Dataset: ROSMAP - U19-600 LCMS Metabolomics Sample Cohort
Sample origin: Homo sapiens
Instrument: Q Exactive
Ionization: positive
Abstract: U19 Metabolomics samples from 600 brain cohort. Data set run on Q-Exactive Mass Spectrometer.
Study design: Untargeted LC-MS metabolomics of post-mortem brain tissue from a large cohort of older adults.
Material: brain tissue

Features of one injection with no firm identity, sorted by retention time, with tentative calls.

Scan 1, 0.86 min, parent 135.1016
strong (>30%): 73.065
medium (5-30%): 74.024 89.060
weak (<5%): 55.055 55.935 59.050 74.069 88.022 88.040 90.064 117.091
[M+H]+ of C6H14O3, probably 2-(2-Ethoxyethoxy)ethanol, CCOCCOCCO. Class: Organooxygen compounds. Confidence 0.80.
Possible structures for C6H14O3 [M+H]+ (probability): 2-(2-Ethoxyethoxy)ethanol, CCOCCOCCO (0.80); none of these (0.20)
Peak assignments: 89.060 C4H9O2+ (loss of C2H6O); 73.065 C4H9O+ (piece *CCOCC)

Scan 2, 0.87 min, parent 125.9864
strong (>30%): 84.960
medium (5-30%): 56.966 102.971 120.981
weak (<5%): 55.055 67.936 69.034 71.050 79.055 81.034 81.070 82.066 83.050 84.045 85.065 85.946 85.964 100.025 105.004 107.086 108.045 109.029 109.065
Probably not a sample metabolite as such: calcium adduct ion, CaC3H4NO2+. Confidence 0.65.

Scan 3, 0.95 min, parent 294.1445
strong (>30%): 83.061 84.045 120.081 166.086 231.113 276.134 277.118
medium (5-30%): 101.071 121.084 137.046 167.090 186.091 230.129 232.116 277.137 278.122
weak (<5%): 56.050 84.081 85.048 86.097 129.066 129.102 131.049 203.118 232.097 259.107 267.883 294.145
[M+H]+ of C14H19N3O4; a weak lead is Gln-Phe, NC(=O)CCC(N)C(=O)NC(Cc1ccccc1)C(=O)O or something close to it. Class: Carboxylic acids and derivatives. Confidence 0.68.
Possible structures for C14H19N3O4 [M+H]+ (probability): Gln-Phe, NC(=O)CCC(N)C(=O)NC(Cc1ccccc1)C(=O)O (0.68); none of these (0.32)
Peak assignments: 294.145 precursor; 277.118 C14H17N2O4+ (loss of NH3); 276.134 C14H18N3O3+ (loss of H2O); 232.097 C13H14NO3+ (loss of CH6N2O); 231.113 C13H15N2O2+ (loss of CH5NO2); 230.129 C13H16N3O+ (loss of CH2O2 + H2O); 186.091 C12H12NO+; 166.086 C9H12NO2+; 120.081 C8H10N+; 101.071 C4H9N2O+; 86.097 C5H12N+; 84.045 C4H6NO+; 83.061 C4H7N2+

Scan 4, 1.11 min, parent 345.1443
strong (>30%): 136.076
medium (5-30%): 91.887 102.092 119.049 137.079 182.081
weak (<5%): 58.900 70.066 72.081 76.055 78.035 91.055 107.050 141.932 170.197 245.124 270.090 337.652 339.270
[M+H]+ of C18H20N2O5; probably Tyr-Tyr, NC(Cc1ccc(O)cc1)C(=O)NC(Cc1ccc(O)cc1)C(=O)O or a near isomer. Class: Carboxylic acids and derivatives. Confidence 0.74.
Possible structures for C18H20N2O5 [M+H]+ (probability): Tyr-Tyr, NC(Cc1ccc(O)cc1)C(=O)NC(Cc1ccc(O)cc1)C(=O)O (0.74); none of these (0.26)
Peak assignments: 182.081 C9H12NO3+; 136.076 C8H10NO+; 119.049 C8H7O+; 102.092 C5H12NO+

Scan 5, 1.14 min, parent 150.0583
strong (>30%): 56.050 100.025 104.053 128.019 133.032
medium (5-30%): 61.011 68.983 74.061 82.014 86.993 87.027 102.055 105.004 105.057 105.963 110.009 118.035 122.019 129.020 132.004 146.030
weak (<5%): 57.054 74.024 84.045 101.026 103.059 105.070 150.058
Composition C5H12NO2S+; not identified further. Class: Carboxylic acids and derivatives. Possibly formed in the source. Confidence 1.00.
Peak assignments: 150.058 precursor; 133.032 C5H9O2S+ (loss of NH3); 104.053 C4H10NS+ (loss of CH2O2); 102.055 C4H8NO2+ (loss of CH4S); 87.027 C4H7S+ (loss of CH5NO2); 74.061 C3H8NO+ (loss of C2H4OS); 61.011 C2H5S+ (loss of C3H7NO2); 56.050 C3H6N+ (loss of C2H6O2S)

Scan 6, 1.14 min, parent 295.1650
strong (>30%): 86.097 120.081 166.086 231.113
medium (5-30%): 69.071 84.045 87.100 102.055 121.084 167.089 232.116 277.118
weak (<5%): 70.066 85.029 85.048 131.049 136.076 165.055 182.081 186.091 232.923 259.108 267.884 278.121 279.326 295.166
[M+H]+ of C15H22N2O4; a weak lead is H-Leu-Tyr-OH, CC(C)CC(N)C(=O)NC(Cc1ccc(O)cc1)C(=O)O or something close to it. Class: Carboxylic acids and derivatives. Confidence 0.54.
Possible structures for C15H22N2O4 [M+H]+ (probability): H-Leu-Tyr-OH, CC(C)CC(N)C(=O)NC(Cc1ccc(O)cc1)C(=O)O (0.54); Ile-Tyr, CCC(C)C(N)C(=O)NC(Cc1ccc(O)cc1)C(=O)O (0.11); none of these (0.35)
Peak assignments: 295.166 precursor; 231.113 C13H15N2O2+ (loss of C2H8O2); 186.091 C12H12NO+; 182.081 C9H12NO3+; 166.086 C9H12NO2+; 120.081 C8H10N+; 102.055 C4H8NO2+; 86.097 C5H12N+; 84.045 C4H6NO+; 69.071 C5H9+

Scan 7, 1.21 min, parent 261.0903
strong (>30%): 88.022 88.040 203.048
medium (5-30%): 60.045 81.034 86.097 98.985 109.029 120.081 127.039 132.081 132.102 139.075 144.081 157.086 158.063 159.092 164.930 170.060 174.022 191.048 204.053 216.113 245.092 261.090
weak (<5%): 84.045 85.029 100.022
Tentative composition C10H17N2O4S+. The call may need more than this one scan. Confidence 0.74.
Peak assignments: 261.090 precursor; 203.048 C7H11N2O3S+ (loss of C3H6O); 191.048 C6H11N2O3S+ (loss of C4H6O); 174.022 C6H8NO3S+ (loss of C4H9NO); 159.092 C10H11N2+; 158.063 C7H12NOS+; 157.086 C8H13O3+; 139.075 C8H11O2+; 132.102 C6H14NO2+; 132.081 C9H10N+; 127.039 C6H7O3+; 120.081 C8H10N+; 109.029 C6H5O2+; 100.022 C4H6NS+; 88.040 C3H6NO2+; 88.022 C3H6NS+; 86.097 C5H12N+; 85.029 C4H5O2+; 84.045 C4H6NO+; 81.034 C5H5O+; 60.045 C2H6NO+

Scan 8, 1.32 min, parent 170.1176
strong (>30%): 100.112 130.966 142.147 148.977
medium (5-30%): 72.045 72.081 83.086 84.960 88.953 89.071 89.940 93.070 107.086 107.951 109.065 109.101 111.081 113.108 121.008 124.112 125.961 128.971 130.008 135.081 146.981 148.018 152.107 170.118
Tentative composition C9H16NO2+. Some main peaks are unassigned, so the spectrum may be mixed.

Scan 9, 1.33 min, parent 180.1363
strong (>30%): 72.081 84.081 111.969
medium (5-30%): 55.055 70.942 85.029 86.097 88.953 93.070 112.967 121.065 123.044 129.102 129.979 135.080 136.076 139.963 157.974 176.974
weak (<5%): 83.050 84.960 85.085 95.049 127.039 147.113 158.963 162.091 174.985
By mass alone: 86.097 C5H12N+, 84.081 C5H10N+.

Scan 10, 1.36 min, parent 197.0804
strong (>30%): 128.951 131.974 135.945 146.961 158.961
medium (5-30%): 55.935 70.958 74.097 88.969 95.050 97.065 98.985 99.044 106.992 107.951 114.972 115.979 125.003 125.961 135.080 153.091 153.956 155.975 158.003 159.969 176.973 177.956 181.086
Tentative composition C10H13O4+. The call may need more than this one scan. Some main peaks are unassigned, so the spectrum may be mixed.

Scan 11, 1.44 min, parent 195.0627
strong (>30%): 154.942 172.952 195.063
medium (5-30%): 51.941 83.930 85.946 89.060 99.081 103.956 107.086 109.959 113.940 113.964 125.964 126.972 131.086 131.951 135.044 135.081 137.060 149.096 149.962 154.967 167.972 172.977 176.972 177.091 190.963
Composition C8H12NaO4+; not identified further. Another ion of the same compound would help confirm this. Some main peaks are unassigned, so the spectrum may be mixed.

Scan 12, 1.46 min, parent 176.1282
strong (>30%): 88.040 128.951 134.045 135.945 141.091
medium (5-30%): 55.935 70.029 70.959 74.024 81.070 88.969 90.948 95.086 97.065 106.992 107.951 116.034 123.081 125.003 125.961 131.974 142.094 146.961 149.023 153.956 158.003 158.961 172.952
Composition C8H18NO3+; not identified further. Some main peaks are unassigned, so the spectrum may be mixed.

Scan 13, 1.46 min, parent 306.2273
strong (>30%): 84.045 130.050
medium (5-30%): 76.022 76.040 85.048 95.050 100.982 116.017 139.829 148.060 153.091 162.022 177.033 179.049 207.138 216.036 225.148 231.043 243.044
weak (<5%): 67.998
By mass alone: 95.050 C6H7O+, 84.045 C4H6NO+.

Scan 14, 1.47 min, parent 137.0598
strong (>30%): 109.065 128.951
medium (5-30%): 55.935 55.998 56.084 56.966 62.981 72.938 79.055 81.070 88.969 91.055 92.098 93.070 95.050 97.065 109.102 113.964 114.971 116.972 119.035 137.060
Composition C8H9O2+; not identified further. This scan alone may not settle the call.

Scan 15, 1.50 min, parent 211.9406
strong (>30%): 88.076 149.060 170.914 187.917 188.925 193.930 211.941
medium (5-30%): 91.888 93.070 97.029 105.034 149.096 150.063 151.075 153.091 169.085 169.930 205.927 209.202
Reads as inorganic or metal-containing ion. Confidence 0.80.

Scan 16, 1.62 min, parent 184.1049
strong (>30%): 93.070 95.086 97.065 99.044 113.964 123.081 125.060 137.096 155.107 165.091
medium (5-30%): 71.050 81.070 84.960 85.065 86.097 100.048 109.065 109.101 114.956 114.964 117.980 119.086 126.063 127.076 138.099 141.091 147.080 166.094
By mass alone: 109.101 C8H13+, 86.097 C5H12N+, 85.065 C5H9O+.

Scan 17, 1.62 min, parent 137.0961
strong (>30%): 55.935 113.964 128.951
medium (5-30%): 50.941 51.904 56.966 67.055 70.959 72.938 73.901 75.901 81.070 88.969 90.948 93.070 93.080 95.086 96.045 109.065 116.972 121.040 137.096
Likely formula C9H12O ([M+H]+, ion C9H13O+).

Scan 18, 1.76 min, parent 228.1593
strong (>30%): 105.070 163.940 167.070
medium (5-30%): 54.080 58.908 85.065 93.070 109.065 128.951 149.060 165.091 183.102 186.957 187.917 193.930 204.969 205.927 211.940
Tentative composition C12H22NO3+. Some main peaks are unassigned, so the spectrum may be mixed.

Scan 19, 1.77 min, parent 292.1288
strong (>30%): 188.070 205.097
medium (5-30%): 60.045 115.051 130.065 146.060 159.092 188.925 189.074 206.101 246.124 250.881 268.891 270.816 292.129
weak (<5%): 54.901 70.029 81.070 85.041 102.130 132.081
[M+H]+ of C14H17N3O4; probably NC(CO)C(=O)NC(Cc1c[nH]c2ccccc12)C(=O)O or a near isomer. Class: Carboxylic acids and derivatives. Confidence 0.74.
Possible structures for C14H17N3O4 [M+H]+ (probability): NC(CO)C(=O)NC(Cc1c[nH]c2ccccc12)C(=O)O (0.74); none of these (0.26)
Peak assignments: 292.129 precursor; 246.124 C13H16N3O2+ (loss of CH2O2); 205.097 C11H13N2O2+ (loss of C3H5NO2); 188.070 C11H10NO2+; 159.092 C10H11N2+; 146.060 C9H8NO+; 132.081 C9H10N+; 130.065 C9H8N+; 115.051 C4H7N2O2+; 85.041 C3H5N2O+; 81.070 C6H9+; 70.029 C3H4NO+; 60.045 C2H6NO+
